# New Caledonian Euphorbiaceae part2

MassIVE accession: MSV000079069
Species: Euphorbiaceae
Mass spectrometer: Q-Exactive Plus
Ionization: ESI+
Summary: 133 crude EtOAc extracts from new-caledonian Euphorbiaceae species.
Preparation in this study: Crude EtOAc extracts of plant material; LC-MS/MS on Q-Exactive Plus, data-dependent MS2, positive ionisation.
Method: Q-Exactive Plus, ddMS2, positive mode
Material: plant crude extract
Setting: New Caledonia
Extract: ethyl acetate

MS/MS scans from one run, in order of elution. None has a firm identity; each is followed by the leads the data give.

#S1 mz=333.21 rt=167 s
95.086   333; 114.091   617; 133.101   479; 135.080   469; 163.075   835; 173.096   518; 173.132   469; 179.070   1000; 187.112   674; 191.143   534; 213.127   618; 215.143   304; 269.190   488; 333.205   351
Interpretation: Low-mass fragments fit 133.101 C10H13+, 114.091 C6H12NO+, 95.086 C7H11+. No confident formula. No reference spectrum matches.

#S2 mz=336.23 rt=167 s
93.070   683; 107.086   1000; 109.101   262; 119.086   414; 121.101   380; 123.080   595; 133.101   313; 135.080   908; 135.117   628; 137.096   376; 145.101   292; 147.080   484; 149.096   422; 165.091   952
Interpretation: Low-mass fragments fit 149.096 C10H13O+, 147.080 C10H11O+, 145.101 C11H13+, 137.096 C9H13O+, 135.117 C10H15+, 135.080 C9H11O+, 133.101 C10H13+, 123.080 C8H11O+, 119.086 C9H11+, 109.101 C8H13+, 107.086 C8H11+, 93.070 C7H9+. No confident formula. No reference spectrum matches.

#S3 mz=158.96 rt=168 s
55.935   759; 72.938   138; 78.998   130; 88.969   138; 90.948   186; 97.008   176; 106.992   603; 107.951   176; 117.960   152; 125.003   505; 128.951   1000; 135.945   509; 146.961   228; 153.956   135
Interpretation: Likely inorganic or metal-containing ion.

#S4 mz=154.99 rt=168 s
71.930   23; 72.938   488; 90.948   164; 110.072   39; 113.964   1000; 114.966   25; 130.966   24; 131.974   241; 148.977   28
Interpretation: Likely inorganic or metal-containing ion.

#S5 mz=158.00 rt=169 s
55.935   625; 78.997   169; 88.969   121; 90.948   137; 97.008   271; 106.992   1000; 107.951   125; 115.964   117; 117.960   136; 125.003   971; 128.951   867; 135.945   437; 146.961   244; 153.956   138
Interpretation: Likely inorganic or metal-containing ion.

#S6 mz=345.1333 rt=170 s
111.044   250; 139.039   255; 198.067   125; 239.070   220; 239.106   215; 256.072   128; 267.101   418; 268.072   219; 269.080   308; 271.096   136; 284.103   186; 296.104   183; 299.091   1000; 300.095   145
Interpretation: Low-mass fragments fit 139.039 C7H7O3+, 111.044 C6H7O2+. No confident formula. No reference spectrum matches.

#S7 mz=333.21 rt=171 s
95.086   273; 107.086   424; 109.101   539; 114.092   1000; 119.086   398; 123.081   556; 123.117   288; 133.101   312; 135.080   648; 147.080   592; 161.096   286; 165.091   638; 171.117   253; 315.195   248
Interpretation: Low-mass fragments fit 171.117 C13H15+, 133.101 C10H13+, 123.117 C9H15+, 123.081 C8H11O+, 119.086 C9H11+, 114.092 C6H12NO+, 109.101 C8H13+, 107.086 C8H11+, 95.086 C7H11+. No confident formula. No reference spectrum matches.

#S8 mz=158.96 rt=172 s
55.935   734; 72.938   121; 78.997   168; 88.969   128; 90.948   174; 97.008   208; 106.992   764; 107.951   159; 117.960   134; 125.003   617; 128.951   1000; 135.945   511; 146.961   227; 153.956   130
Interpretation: Likely inorganic or metal-containing ion.

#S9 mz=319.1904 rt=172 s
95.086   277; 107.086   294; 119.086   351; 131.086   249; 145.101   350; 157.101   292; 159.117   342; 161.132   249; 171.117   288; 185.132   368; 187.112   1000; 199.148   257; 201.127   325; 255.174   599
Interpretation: Low-mass fragments fit 171.117 C13H15+, 159.117 C12H15+, 157.101 C12H13+, 145.101 C11H13+, 131.086 C10H11+, 119.086 C9H11+, 107.086 C8H11+, 95.086 C7H11+. No confident formula. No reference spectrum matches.

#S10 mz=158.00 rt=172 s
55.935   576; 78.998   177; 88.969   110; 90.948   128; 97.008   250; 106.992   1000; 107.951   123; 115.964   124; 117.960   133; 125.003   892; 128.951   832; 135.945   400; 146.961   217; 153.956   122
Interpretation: Likely inorganic or metal-containing ion.

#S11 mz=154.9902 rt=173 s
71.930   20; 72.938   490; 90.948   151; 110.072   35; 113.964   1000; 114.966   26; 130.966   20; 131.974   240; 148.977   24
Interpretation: Likely inorganic or metal-containing ion.

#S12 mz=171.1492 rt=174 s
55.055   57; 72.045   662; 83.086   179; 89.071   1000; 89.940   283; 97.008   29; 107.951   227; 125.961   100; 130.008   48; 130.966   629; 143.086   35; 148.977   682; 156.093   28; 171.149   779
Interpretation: Low-mass fragments fit 89.071 C3H9N2O+, 83.086 C6H11+, 72.045 C3H6NO+. No confident formula. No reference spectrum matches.

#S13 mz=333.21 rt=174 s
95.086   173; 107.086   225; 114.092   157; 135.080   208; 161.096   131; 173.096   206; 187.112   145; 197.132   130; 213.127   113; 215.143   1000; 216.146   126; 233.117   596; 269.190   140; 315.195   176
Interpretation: Reads as calcium adduct ion (CaC16H36NOCl+).

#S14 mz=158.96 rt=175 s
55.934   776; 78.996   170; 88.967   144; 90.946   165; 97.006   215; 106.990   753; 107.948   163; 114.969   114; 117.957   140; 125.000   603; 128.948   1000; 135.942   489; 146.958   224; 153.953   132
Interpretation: Likely inorganic or metal-containing ion.

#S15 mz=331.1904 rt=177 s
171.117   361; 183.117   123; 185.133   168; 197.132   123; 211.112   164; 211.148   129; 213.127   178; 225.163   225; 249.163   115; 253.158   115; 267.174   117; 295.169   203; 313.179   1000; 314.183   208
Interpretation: Low-mass fragments fit 171.117 C13H15+. No confident formula. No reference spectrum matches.

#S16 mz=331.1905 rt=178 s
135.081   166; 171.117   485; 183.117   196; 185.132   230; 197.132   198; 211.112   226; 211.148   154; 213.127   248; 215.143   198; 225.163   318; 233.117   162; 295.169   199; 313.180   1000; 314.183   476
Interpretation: Low-mass fragments fit 171.117 C13H15+, 135.081 C9H11O+. No confident formula. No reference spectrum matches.

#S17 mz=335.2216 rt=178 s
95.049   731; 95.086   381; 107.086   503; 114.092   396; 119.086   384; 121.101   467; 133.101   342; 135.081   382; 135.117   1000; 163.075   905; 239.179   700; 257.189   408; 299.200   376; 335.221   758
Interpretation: Low-mass fragments fit 135.117 C10H15+, 135.081 C9H11O+, 133.101 C10H13+, 119.086 C9H11+, 114.092 C6H12NO+, 107.086 C8H11+, 95.086 C7H11+, 95.049 C6H7O+. No confident formula. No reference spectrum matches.

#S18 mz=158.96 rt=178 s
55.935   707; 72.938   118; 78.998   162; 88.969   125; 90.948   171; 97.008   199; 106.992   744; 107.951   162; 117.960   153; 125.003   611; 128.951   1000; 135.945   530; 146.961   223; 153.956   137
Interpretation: Likely inorganic or metal-containing ion.

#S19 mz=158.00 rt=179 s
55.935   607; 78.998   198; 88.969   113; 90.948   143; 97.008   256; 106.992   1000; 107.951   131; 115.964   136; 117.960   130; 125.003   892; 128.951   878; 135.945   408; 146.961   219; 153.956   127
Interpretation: Likely inorganic or metal-containing ion.

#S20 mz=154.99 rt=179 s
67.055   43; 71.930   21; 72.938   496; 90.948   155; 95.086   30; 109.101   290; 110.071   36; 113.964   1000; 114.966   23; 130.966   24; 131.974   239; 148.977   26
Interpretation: Likely inorganic or metal-containing ion.

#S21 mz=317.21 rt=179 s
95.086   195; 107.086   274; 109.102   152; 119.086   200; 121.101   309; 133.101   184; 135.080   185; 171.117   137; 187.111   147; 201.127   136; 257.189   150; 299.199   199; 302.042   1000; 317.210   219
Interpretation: Low-mass fragments fit 171.117 C13H15+, 135.080 C9H11O+, 133.101 C10H13+, 119.086 C9H11+, 109.102 C8H13+, 107.086 C8H11+, 95.086 C7H11+. No confident formula. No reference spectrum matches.

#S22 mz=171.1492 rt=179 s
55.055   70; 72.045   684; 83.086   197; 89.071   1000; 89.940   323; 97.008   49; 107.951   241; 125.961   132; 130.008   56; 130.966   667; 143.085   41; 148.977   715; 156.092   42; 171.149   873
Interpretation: Low-mass fragments fit 89.071 C3H9N2O+, 83.086 C6H11+, 72.045 C3H6NO+, 55.055 C4H7+. No confident formula. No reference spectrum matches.

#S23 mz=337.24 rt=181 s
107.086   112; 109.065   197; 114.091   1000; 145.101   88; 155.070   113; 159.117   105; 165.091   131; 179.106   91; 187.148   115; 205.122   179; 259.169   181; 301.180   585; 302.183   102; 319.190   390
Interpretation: Low-mass fragments fit 159.117 C12H15+, 114.091 C6H12NO+, 109.065 C7H9O+, 107.086 C8H11+. No confident formula. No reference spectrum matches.

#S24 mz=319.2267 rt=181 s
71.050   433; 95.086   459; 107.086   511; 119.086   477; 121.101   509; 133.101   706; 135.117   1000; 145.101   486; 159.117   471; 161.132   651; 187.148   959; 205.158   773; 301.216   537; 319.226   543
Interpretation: Low-mass fragments fit 159.117 C12H15+, 145.101 C11H13+, 135.117 C10H15+, 133.101 C10H13+, 119.086 C9H11+, 107.086 C8H11+, 95.086 C7H11+, 71.050 C4H7O+. No confident formula. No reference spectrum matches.

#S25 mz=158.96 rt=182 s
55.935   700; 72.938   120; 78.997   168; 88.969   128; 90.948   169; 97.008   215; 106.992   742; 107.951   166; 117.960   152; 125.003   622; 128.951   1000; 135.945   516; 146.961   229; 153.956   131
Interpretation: Likely inorganic or metal-containing ion.

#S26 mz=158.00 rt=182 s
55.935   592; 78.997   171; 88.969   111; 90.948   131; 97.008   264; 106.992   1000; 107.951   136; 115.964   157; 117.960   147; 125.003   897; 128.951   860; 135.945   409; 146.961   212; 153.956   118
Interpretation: Likely inorganic or metal-containing ion.

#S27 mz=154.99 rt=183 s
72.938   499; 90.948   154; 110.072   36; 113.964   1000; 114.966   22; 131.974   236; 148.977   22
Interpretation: Likely inorganic or metal-containing ion.

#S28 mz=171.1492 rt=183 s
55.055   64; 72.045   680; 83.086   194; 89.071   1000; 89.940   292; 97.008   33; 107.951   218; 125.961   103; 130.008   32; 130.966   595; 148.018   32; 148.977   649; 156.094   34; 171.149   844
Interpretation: Low-mass fragments fit 89.071 C3H9N2O+, 83.086 C6H11+, 72.045 C3H6NO+. No confident formula. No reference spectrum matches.

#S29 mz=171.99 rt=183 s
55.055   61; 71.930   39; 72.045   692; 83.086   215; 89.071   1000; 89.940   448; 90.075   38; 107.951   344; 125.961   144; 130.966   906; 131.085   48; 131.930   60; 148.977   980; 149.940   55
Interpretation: Likely inorganic or metal-containing ion.
